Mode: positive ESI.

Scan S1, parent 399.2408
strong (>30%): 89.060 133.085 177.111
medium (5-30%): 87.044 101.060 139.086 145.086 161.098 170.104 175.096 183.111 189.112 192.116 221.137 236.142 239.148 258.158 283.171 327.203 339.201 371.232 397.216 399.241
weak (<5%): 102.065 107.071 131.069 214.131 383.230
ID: Best ion formula, uncertain: C18H39O7S+. The call may need more than this one scan. (p = 0.66). RT 3.0 min.
Possible structures for C18H38O7S [M+H]+ (probability): 2-[2-(2-dodecoxyethoxy)ethoxy]ethyl hydrogen sulfate, CCCCCCCCCCCCOCCOCCOCCOS(=O)(=O)O, p=30%; other, p=70%
Peak formulas, by exact mass: 87.044: C4H7O2+; 89.060: C4H9O2+; 101.060: C5H9O2+; 107.071: C4H11O3+; 133.085: C6H13O3+; 145.086: C7H13O3+; 175.096: C8H15O4+; 177.111: C8H17O4+; 189.112: C9H17O4+; 221.137: C10H21O5+; 239.148: C10H23O6+; 283.171: C16H27O2S+; 399.241: precursor

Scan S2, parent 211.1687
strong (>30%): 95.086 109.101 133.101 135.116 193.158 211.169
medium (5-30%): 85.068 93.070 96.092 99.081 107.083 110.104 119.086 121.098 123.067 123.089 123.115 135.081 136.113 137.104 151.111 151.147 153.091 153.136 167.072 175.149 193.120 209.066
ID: C13H23O2+; most likely C13H22O2 as [M+H]+. No structure assigned. A better scan would help confirm this. (p = 0.78). RT 3.0 min.
Peak formulas, by exact mass: 93.070: C7H9+; 95.086: C7H11+; 99.081: C6H11O+; 109.101: C8H13+; 133.101: C10H13+; 135.116: C10H15+; 151.111: C10H15O+; 153.091: C9H13O2+; 193.158: C13H21O+; 211.169: precursor

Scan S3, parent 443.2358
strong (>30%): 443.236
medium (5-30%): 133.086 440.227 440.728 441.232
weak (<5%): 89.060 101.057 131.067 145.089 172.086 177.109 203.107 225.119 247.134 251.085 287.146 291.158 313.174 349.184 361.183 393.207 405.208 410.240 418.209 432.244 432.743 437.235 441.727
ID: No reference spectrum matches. Formula: undetermined. Low-mass fragments fit 133.086 C6H13O3+, 89.060 C4H9O2+. Commonly read as 133.086 (polyethylene glycol unit), though other structures fit. RT 3.0 min.

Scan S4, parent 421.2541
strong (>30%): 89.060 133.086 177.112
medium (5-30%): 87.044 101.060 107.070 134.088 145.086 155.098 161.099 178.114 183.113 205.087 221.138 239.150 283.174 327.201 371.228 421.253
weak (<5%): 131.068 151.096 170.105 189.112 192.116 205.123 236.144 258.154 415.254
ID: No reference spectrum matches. Ranked ion formulas (unconfirmed): C19H37N2O8+ (83% of fragment height). If C19H37N2O8+: assigned ions: 327.201 C14H31O8+, 283.174 C12H27O7+, 221.138 C10H21O5+, 189.112 C9H17O4+, 183.113 C9H15N2O2+, 177.112 C8H17O4+, 145.086 C7H13O3+, 133.086 C6H13O3+, 107.070 C4H11O3+, 101.060 C5H9O2+, 89.060 C4H9O2+, 87.044 C4H7O2+. RT 3.0 min.

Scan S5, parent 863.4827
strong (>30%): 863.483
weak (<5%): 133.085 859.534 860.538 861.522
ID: Best ion formula, uncertain: C37H76NaO20+. This ion alone may not settle the call. RT 3.0 min.

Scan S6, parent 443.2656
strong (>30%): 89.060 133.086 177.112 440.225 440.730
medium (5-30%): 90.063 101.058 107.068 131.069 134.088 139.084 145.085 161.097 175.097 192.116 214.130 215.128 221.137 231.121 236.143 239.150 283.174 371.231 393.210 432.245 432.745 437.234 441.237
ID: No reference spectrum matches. Formula: undetermined. Low-mass fragments fit 133.086 C6H13O3+, 89.060 C4H9O2+. Commonly read as 133.086 (polyethylene glycol unit), 89.060 (polyethylene glycol unit), though other structures fit. RT 3.0 min.

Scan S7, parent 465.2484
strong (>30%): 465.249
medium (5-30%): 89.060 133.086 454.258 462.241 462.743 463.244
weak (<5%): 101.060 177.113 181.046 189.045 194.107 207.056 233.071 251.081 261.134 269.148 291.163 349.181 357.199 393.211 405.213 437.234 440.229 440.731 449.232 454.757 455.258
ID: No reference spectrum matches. Formula: undetermined. Low-mass fragments fit 133.086 C6H13O3+, 89.060 C4H9O2+. Commonly read as 133.086 (polyethylene glycol unit), 89.060 (polyethylene glycol unit), though other structures fit. RT 3.0 min.

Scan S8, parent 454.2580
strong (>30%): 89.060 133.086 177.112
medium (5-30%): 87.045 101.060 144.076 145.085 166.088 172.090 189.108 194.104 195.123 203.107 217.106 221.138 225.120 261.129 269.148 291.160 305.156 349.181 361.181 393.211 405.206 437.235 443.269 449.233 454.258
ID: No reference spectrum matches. Formula: undetermined. Low-mass fragments fit 144.076 C5H10N3O2+, 133.086 C6H13O3+, 101.060 C5H9O2+, 89.060 C4H9O2+. Commonly read as 133.086 (polyethylene glycol unit), 89.060 (polyethylene glycol unit), though other structures fit. RT 3.0 min.
